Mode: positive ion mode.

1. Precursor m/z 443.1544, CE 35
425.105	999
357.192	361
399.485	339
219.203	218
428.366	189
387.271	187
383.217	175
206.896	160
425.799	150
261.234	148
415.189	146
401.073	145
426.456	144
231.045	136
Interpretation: Tentative composition C20H27O11+. Another ion of the same compound would help confirm this. Much of the strong signal is not assigned to this ion. RT 51.7 min.

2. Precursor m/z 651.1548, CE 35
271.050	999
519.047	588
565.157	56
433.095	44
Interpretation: Composition C29H31O17+; not identified further. This scan alone may not settle the call. Much of the strong signal is not assigned to this ion. RT 51.8 min.

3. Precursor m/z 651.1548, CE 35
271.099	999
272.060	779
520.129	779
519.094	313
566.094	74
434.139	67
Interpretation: Composition C29H31O17+; not identified further. This scan alone may not settle the call. Much of the strong signal is not assigned to this ion. RT 51.8 min.

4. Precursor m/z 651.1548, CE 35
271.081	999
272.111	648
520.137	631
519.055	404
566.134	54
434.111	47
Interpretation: C29H31O17+; most likely C29H30O17 as [M+H]+. No structure assigned. This scan alone may not settle the call. RT 51.8 min.
Assigned peaks: 271.081 = C12H15O7+; 519.055 = C26H15O12+; 520.137 = C28H24O10+•

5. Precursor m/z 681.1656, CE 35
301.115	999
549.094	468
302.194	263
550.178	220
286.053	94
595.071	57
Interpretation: Composition C30H33O18+; not identified further. This scan alone may not settle the call. RT 51.8 min.

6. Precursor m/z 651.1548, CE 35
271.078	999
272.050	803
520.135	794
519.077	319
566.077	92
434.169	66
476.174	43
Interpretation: Composition C29H31O17+; not identified further. This scan alone may not settle the call. RT 51.8 min.

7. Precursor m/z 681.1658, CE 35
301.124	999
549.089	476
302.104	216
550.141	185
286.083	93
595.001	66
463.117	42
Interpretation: Composition C30H33O18+; not identified further. This scan alone may not settle the call. RT 51.9 min.

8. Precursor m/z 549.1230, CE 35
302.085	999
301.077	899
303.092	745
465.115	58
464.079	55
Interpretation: Tentative composition C25H25O14+. RT 51.9 min.

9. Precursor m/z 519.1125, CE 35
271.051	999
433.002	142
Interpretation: Tentative composition C24H23O13+. May be an in-source fragment. Much of the strong signal is not assigned to this ion. RT 51.9 min.

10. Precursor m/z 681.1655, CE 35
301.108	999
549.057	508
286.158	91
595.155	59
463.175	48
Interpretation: C30H33O18+; most likely C30H32O18 as [M+H]+. No structure assigned. This scan alone may not settle the call. RT 51.9 min.
Assigned peaks: 301.108 = C17H17O5+; 463.175 = C27H27O7+

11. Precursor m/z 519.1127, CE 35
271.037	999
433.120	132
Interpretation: Tentative composition C24H23O13+. May be an in-source fragment. RT 51.9 min.

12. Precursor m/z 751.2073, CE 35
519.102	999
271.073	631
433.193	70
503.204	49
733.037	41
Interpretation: Formula candidates: C28H40N4O18P+ 0.16. RT 52.0 min.

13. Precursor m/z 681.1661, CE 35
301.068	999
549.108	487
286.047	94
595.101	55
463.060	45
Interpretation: Composition C30H33O18+; not identified further. This scan alone may not settle the call. RT 52.0 min.

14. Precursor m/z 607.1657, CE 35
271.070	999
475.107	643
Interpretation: Composition C28H31O15+; not identified further. This scan alone may not settle the call. Much of the strong signal is not assigned to this ion. RT 52.0 min.

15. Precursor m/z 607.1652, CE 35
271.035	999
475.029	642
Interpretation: Composition C28H31O15+; not identified further. This scan alone may not settle the call. Much of the strong signal is not assigned to this ion. RT 52.0 min.

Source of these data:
Listed for the study as a whole: Petroselinum crispum, blank sample
Acquired on: LTQ-FT (Thermo Fisher Scientific)
Sample: treatment: greenhouse grown; cultivar: Paramount; organism: Petroselinum crispum; tissue: shoot
Project: LC-MS analysis of parsley
